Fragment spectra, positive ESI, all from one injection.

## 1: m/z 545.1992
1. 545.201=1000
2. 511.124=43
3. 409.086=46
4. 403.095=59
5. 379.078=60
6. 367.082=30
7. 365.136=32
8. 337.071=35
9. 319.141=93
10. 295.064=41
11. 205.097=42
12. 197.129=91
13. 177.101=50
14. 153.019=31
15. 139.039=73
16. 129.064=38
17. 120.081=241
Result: Mass differences fit C6H12O6 to 365.136. Small ions: 139.039 C7H7O3+, 120.081 C8H10N+. Elutes at 4.0 min.

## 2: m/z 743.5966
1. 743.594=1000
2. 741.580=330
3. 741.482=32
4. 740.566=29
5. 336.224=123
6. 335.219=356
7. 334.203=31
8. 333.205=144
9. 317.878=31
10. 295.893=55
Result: Tentative composition C48H80NaO4+. Elutes at 11.8 min.

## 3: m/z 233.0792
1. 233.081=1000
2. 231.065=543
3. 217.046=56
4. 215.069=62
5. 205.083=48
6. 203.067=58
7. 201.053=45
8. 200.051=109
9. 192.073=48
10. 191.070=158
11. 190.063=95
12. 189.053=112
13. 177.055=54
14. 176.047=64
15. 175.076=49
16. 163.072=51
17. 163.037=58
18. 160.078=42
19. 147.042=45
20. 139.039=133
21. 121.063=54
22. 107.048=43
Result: Tentative composition C13H13O4+. Elutes at 4.1 min.

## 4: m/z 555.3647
1. 555.365=1000 precursor
2. 553.318=23
3. 496.345=23
4. 495.348=62 C32H47O4+ (loss of H5NaO2)
5. 313.271=117 C19H37O3+
6. 239.237=78 C16H31O+
7. 123.118=26
Result: Tentative composition C32H52NaO6+. Elutes at 6.8 min.

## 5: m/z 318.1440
1. 290.046=161
2. 273.035=316
3. 245.046=431
4. 233.040=140
5. 221.042=118 C9H7N3O4+•
6. 217.048=171 C12H9O4+ (loss of C4H11N3)
7. 198.088=599 C10H14O4+•
8. 183.023=119
9. 179.033=215 C9H7O4+ (loss of C7H13N3)
10. 165.017=279 C8H5O4+ (loss of C8H15N3)
11. 157.059=186
12. 154.020=153
13. 153.017=1000 C7H5O4+ (loss of C9H15N3)
14. 133.064=141 C9H9O+ (loss of C7H11N3O3)
15. 112.041=118
Result: Tentative composition C16H20N3O4+. The call may need more than this one scan. Elutes at 3.5 min.
Chance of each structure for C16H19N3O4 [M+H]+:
  CC1NC(C(=O)NC(CO)C(=O)O)Cc2c1[nH]c1ccccc21 (in silico) (12%)
  not listed (88%)

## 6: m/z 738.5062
1. 738.506=598 precursor
2. 696.477=172
3. 695.462=514 C37H69NaO8P+ (loss of C2H5N)
4. 615.497=67
5. 602.517=52
6. 601.521=245
7. 600.493=61
8. 599.500=74 C37H68NaO4+ (loss of C2H6NO4P)
9. 598.489=355 C33H70NNaO4P+ (loss of C6H4O4)
10. 597.487=636
11. 577.513=62
12. 576.508=361
13. 575.503=612
14. 439.219=94 C21H37NaO6P+
15. 306.283=92
16. 239.236=54 C16H31O+
17. 165.006=49
18. 164.007=1000 C2H8NNaO4P+
19. 145.995=55
20. 120.967=389
21. 109.100=72
22. 95.084=49
Result: C39H74NNaO8P+; most likely C39H74NO8P as [M+Na]+. No structure assigned. Class: Glycerophospholipids. Elutes at 9.9 min.

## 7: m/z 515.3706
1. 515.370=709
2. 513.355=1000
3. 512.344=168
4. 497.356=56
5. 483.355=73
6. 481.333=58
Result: Formula candidates: C27H51N2O7+, score 0.11. Elutes at 7.5 min.

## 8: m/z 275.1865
1. 275.188=49 precursor
2. 202.121=277 C13H16NO+ (loss of C2H7N3)
3. 139.039=249
4. 131.049=1000 C9H7O+ (loss of C6H16N4)
5. 123.042=39
6. 103.052=55
Result: C15H23N4O+; most likely C15H22N4O as [M+H]+. No structure assigned. A better scan would help confirm this. Elutes at 3.8 min.
Chance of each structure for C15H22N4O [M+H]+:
  CNC(=N)NCCCCNC(=O)C=Cc1ccccc1 (in silico) (17%)
  not listed (83%)

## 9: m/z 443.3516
1. 441.334=534
2. 441.234=152
3. 423.329=133
4. 405.331=87
5. 303.197=197
6. 302.183=179
7. 301.180=1000 C19H25O3+ (loss of C10H22)
8. 247.163=90
9. 235.167=135 C15H23O2+
10. 217.157=76 C15H21O+
11. 201.125=183
12. 191.178=89 C14H23+
13. 189.163=345 C14H21+
14. 173.134=93
15. 173.094=87
16. 145.100=87 C11H13+
17. 135.115=91
18. 133.101=74 C10H13+
19. 121.100=72 C9H13+
20. 119.085=84 C9H11+
21. 109.101=74 C8H13+
22. 107.085=115 C8H11+
Result: Tentative composition C29H47O3+. Elutes at 7.9 min.
Chance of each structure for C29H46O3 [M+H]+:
  4beta-methylzymosterol-4alpha-carboxylate, CC(C)=CCCC(C)C1CCC2C3=C(CCC21C)C1(C)CCC(O)C(C)(C(=O)O)C1CC3 (10%)
  CC1(C)CCC2(O)C(=O)CC3(C)C(=CCC4C5(C)CCC(O)C(C)(C)C5CCC43C)C2C1 (4%)
  not listed (86%)

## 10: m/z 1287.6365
1. 571.400=174
2. 553.391=571
3. 536.384=298
4. 535.377=526
5. 454.341=270
6. 453.338=699 C30H45O3+
7. 436.329=366
8. 435.326=1000 C30H43O2+
9. 423.323=156 C29H43O2+
10. 418.320=187 C30H42O+•
11. 417.313=640 C30H41O+
12. 406.323=177 C29H42O+•
13. 405.314=303 C29H41O+
14. 339.092=291 C12H19O11+
15. 279.109=237
16. 263.164=306 C16H23O3+
17. 245.153=306 C16H21O2+
18. 191.180=158 C14H23+
19. 163.059=525 C6H11O5+
20. 159.028=240 C6H7O5+
21. 147.064=306 C6H11O4+
22. 141.017=238 C6H5O4+
Result: Tentatively Floratheasaponin E, CC=C(C)C(=O)OC1C(OC(=O)C(C)=CC)C2(CO)C(CC1(C)C)C1=CCC3C4(C)CCC(OC5OC(C(=O)O)C(O)C(OC6OCC(O)C(O)C6OC6OC(C)C(O)C(O)C6O)C5OC5OC(CO)C(O)C(O)C5O)C(C)(C)C4CCC3(C)C1(C)C(O)C2O or a related isomer (C63H98O27, [M+H]+). Class: Prenol lipids. Elutes at 6.2 min.
Chance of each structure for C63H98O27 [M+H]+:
  Floratheasaponin E, CC=C(C)C(=O)OC1C(OC(=O)C(C)=CC)C2(CO)C(CC1(C)C)C1=CCC3C4(C)CCC(OC5OC(C(=O)O)C(O)C(OC6OCC(O)C(O)C6OC6OC(C)C(O)C(O)C6O)C5OC5OC(CO)C(O)C(O)C5O)C(C)(C)C4CCC3(C)C1(C)C(O)C2O (16%)
  not listed (84%)

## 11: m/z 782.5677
1. 782.570=115 precursor
2. 780.555=74
3. 779.546=52
4. 722.471=31
5. 721.490=46
6. 598.483=38
7. 597.488=59 C39H65O4+ (loss of C5H16NO4P)
8. 596.475=39
9. 595.478=37
10. 574.494=47 C33H69NO4P+
11. 185.075=70
12. 184.073=1000 C5H15NO4P+
13. 164.993=35
14. 146.981=153
Result: Tentative composition C44H81NO8P+. Class: Glycerophospholipids. Elutes at 10.9 min.

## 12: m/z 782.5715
1. 782.575=106 precursor
2. 780.554=105
3. 779.539=55
4. 721.480=64
5. 720.466=36
6. 597.490=43
7. 596.477=33
8. 575.503=35
9. 185.076=57
10. 184.073=1000 C5H15NO4P+
11. 146.981=119
12. 125.000=32
Result: Tentative composition C44H81NO8P+. Class: Glycerophospholipids. Elutes at 13.1 min.

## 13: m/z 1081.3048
1. 471.155=39
2. 311.102=58
3. 310.100=215
4. 309.098=785 C15H17O7+
5. 304.054=93
6. 303.049=655 C15H11O7+
7. 291.086=205 C15H15O6+
8. 165.053=118
9. 163.057=54
10. 153.017=39
11. 148.046=127
12. 147.044=1000 C9H7O2+
13. 145.050=165
14. 129.057=46
15. 119.048=41 C8H7O+
16. 85.028=56 C4H5O2+
Result: Tentatively CC1OC(OCC2OC(Oc3c(-c4ccc(O)c(O)c4)oc4cc(O)cc(O)c4c3=O)C(OC(=O)C=Cc3ccc(O)cc3)C(OC3OC(CO)C(O)C(O)C3O)C2O)C(O)C(OC2OC(CO)C(O)C(O)C2O)C1O or a related isomer (C48H56O28, [M+H]+). Class: Flavonoids. Elutes at 4.3 min.
Chance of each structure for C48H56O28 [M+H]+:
  CC1OC(OCC2OC(Oc3c(-c4ccc(O)c(O)c4)oc4cc(O)cc(O)c4c3=O)C(OC(=O)C=Cc3ccc(O)cc3)C(OC3OC(CO)C(O)C(O)C3O)C2O)C(O)C(OC2OC(CO)C(O)C(O)C2O)C1O (11%)
  not listed (89%)

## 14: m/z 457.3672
1. 457.367=1000 precursor
2. 440.359=70
3. 439.360=256
4. 421.344=58 C30H45O+ (loss of 2 H2O)
5. 299.232=66
6. 285.220=217 C20H29O+ (loss of C10H20O2)
7. 245.188=60 C17H25O+
8. 232.174=64
9. 231.174=236 C16H23O+
10. 229.156=63
11. 203.177=57
12. 191.177=69
13. 190.169=102
14. 189.164=199 C14H21+
15. 175.147=67 C13H19+
16. 161.095=60 C11H13O+
17. 149.095=59 C10H13O+
18. 147.115=54
19. 135.116=104 C10H15+
20. 123.117=53 C9H15+
21. 119.082=57
22. 95.085=50 C7H11+
Result: C30H49O3+; most likely C30H48O3 as [M+H]+. No structure assigned. Class: Prenol lipids. Elutes at 7.2 min.

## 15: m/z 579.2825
1. 579.283=127 precursor
2. 577.334=51
3. 481.305=30
4. 395.283=40 C20H43O5S+ (loss of C5H5NaO6)
5. 355.271=48
6. 354.271=249
7. 353.266=1000
8. 341.047=66
9. 249.003=129
10. 230.995=119 C8H7O6S+
11. 212.984=36
Result: Probably SQMG 16:0, C25H48O11S, as [M+Na]+. Elutes at 6.9 min.

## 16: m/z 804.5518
1. 804.553=920 precursor
2. 801.535=97
3. 801.035=127
4. 800.534=75
5. 749.515=48
6. 748.490=83 C40H72NNaO8P+ (loss of C4H8)
7. 747.484=138
8. 746.489=401
9. 746.422=47
10. 745.478=622 C41H71NaO8P+ (loss of C3H9N)
11. 623.503=95 C41H67O4+ (loss of C3H13NNaO4P)
12. 622.492=292
13. 621.488=803 C41H65O4+ (loss of C3H15NNaO4P)
14. 600.506=102
15. 599.502=228
16. 465.246=83
17. 263.235=58
18. 164.993=81
19. 146.981=1000 C2H5NaO4P+
Result: Tentative composition C44H80NNaO8P+. Class: Glycerophospholipids. Elutes at 10.4 min.

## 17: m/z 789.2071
1. 320.048=229
2. 319.043=1000 C15H11O8+
3. 303.051=55
4. 145.048=104 C6H9O4+
5. 139.037=59
6. 127.035=60
Result: Tentatively CC1OC(OC2C(O)C(CO)OC(OCC3OC(Oc4c(-c5cc(O)c(O)c(O)c5)oc5cc(O)cc(O)c5c4=O)C(O)C(O)C3O)C2O)C(O)C(O)C1O or a related isomer (C33H40O22, [M+H]+). Class: Flavonoids. Elutes at 3.5 min.
Chance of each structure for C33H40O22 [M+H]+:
  CC1OC(Oc2c(-c3cc(O)c(O)c(O)c3)oc3cc(O)cc(O)c3c2=O)C(O)C(OC2OC(CO)C(OC3OC(CO)C(O)C(O)C3O)C(O)C2O)C1O (11%)
  CC1OC(OCC2OC(Oc3c(-c4cc(O)c(O)c(O)c4)oc4cc(O)cc(O)c4c3=O)C(O)C(O)C2O)C(O)C(OC2OC(CO)C(O)C(O)C2O)C1O (8%)
  CC1OC(Oc2c(-c3cc(O)c(O)c(O)c3)oc3cc(O)cc(O)c3c2=O)C(OC2OC(CO)C(O)C(OC3OC(CO)C(O)C(O)C3O)C2O)C(O)C1O (7%)
  CC1OC(OC2C(O)C(CO)OC(OCC3OC(Oc4c(-c5cc(O)c(O)c(O)c5)oc5cc(O)cc(O)c5c4=O)C(O)C(O)C3O)C2O)C(O)C(O)C1O (6%)
  CC1OC(Oc2c(-c3cc(O)c(O)c(O)c3)oc3cc(O)cc(O)c3c2=O)C(OC2OC(CO)C(OC3OC(CO)C(O)C(O)C3O)C(O)C2O)C(O)C1O (5%)
  not listed (63%)

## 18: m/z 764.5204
1. 764.522=56 precursor
2. 761.584=64
3. 761.491=61
4. 623.499=36
5. 601.517=32
6. 593.458=33
7. 457.234=52 C23H38O7P+
8. 195.001=183
9. 186.079=91
10. 185.076=161
11. 184.072=1000 C5H15NO4P+
12. 164.009=83
13. 124.998=30
Result: Tentative composition C43H75NO8P+. The call may need more than this one scan. Elutes at 10.0 min.

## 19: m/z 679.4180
1. 679.418=1000 precursor
2. 621.400=35
3. 620.403=147
4. 619.396=314
5. 579.362=38 C34H52NaO6+ (loss of C5H8O2)
6. 560.387=16
7. 559.372=31 C35H52NaO4+ (loss of C4H8O4)
8. 521.344=10
9. 520.351=68
10. 519.342=117
11. 460.328=10
12. 459.324=14
13. 419.327=23
Result: Tentative composition C39H60NaO8+. Elutes at 8.6 min.

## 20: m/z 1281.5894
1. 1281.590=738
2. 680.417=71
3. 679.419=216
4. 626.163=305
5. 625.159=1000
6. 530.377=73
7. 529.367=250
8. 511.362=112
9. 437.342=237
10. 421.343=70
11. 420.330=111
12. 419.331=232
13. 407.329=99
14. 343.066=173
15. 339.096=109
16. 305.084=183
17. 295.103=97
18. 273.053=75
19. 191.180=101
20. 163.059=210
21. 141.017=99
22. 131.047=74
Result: Tentative composition C61H94NaO27+. A better scan would help confirm this. Elutes at 6.0 min.

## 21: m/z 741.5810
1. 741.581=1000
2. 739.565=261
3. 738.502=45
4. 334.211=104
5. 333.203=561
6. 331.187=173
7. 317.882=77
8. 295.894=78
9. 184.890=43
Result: Formula candidates: C50H77O4+, score 0.18. Elutes at 10.8 min.

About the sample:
Source: Camellia sinensis
Instrument: maXis
Strain: Oolong tea
Treatment: no brewing (dry leaves)
Method: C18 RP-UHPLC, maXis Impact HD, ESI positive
Extract: ethanol-water (19:1)
Material: dry tea leaves
Brand: Allegro
Dataset: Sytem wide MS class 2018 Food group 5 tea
Keywords: tea, food, GFOP
